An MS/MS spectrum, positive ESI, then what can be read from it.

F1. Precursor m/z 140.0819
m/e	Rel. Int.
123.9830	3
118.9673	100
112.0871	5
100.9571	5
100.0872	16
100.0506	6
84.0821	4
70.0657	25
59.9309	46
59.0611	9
Ion formula probably C6H10N3O+. Some main peaks are unassigned, so the spectrum may be mixed. Eluted at 9.2 min.

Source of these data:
Mass spectrometer: Q Exactive Plus
Method: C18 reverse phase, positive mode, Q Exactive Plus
Run type: blank
Data set: Universtiy of Oklahoma USA soils 2019
Keywords: soil, citizen science
Repository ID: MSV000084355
